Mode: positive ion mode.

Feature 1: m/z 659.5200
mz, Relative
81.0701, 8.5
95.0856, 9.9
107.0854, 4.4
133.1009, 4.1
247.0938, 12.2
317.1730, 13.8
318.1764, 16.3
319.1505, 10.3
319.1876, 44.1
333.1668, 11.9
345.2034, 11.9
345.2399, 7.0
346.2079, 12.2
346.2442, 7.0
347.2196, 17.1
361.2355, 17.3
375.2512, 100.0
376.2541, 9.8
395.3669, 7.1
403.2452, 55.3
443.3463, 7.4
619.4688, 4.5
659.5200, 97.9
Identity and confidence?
Tentative composition C39H72NaO6+. It comes off at 7.2 min.
Fragment ions: m/z 81.0701 C6H9+ | m/z 95.0856 C7H11+ | m/z 107.0854 C8H11+ | m/z 247.0938 C12H16NaO4+ | m/z 319.1505 C16H24NaO5+ | m/z 319.1876 C17H28NaO4+ | m/z 333.1668 C17H26NaO5+ | m/z 345.2034 C19H30NaO4+ | m/z 345.2399 C20H34NaO3+ | m/z 375.2512 C21H36NaO4+ | m/z 403.2452 C22H36NaO5+ | m/z 659.5200 precursor

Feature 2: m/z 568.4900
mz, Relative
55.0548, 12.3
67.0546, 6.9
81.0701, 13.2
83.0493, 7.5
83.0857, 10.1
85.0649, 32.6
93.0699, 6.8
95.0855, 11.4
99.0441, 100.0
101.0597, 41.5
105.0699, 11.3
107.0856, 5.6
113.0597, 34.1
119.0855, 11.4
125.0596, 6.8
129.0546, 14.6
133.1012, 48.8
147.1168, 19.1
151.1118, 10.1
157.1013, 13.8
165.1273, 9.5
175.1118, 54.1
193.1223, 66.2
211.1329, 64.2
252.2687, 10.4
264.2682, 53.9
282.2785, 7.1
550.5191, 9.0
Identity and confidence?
Ion C34H66NO5+, likely [M+H]+ of C34H65NO5; structure open. This scan alone may not settle the call. It comes off at 7.2 min.
Candidates for C34H65NO5 [M+H]+, with the chance of each: CC(C)CCCCCCCCCCCC(=O)OC(CCCCCCCCCCCC(C)C)CC(=O)NCC(=O)O: 35% | something else: 65%
Fragment ions: m/z 55.0548 C4H7+ | m/z 67.0546 C5H7+ | m/z 81.0701 C6H9+ | m/z 83.0493 C5H7O+ | m/z 83.0857 C6H11+ | m/z 85.0649 C5H9O+ | m/z 93.0699 C7H9+ | m/z 95.0855 C7H11+ | m/z 99.0441 C5H7O2+ | m/z 101.0597 C5H9O2+ | m/z 105.0699 C8H9+ | m/z 107.0856 C8H11+ | m/z 113.0597 C6H9O2+ | m/z 119.0855 C9H11+ | m/z 125.0596 C7H9O2+ | m/z 129.0546 C6H9O3+ | m/z 151.1118 C10H15O+ | m/z 157.1013 C12H13+ | m/z 165.1273 C11H17O+ | m/z 175.1118 C12H15O+ | m/z 193.1223 C12H17O2+ | m/z 211.1329 C12H19O3+ | m/z 252.2687 C17H34N+ | m/z 264.2682 C18H34N+ | m/z 282.2785 C18H36NO+

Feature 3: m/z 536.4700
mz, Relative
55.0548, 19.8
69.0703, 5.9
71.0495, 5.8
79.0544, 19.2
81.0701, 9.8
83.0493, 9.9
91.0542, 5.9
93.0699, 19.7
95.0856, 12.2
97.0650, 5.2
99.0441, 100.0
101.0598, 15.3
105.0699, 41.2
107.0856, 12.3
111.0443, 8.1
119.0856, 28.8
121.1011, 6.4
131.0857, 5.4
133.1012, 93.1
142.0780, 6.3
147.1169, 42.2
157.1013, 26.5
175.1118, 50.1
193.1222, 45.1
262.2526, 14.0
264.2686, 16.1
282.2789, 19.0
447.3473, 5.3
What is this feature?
Tentative composition C33H62NO4+. This scan alone may not settle the call. It comes off at 7.2 min.
Fragment ions: m/z 55.0548 C4H7+ | m/z 69.0703 C5H9+ | m/z 71.0495 C4H7O+ | m/z 79.0544 C6H7+ | m/z 81.0701 C6H9+ | m/z 83.0493 C5H7O+ | m/z 91.0542 C7H7+ | m/z 93.0699 C7H9+ | m/z 95.0856 C7H11+ | m/z 97.0650 C6H9O+ | m/z 99.0441 C5H7O2+ | m/z 101.0598 C5H9O2+ | m/z 105.0699 C8H9+ | m/z 107.0856 C8H11+ | m/z 111.0443 C6H7O2+ | m/z 119.0856 C9H11+ | m/z 131.0857 C10H11+ | m/z 157.1013 C12H13+ | m/z 175.1118 C12H15O+ | m/z 193.1222 C12H17O2+ | m/z 262.2526 C18H32N+ | m/z 264.2686 C18H34N+ | m/z 282.2789 C18H36NO+

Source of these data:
Organism: Homo sapiens
Acquired on: Q Exactive
Sample: method: C18 positive ESI, Q Exactive; material: feces; clinical group: healthy; extract: ethanol-water (9:1)
Dataset: Amerindians UrbanizationGradient
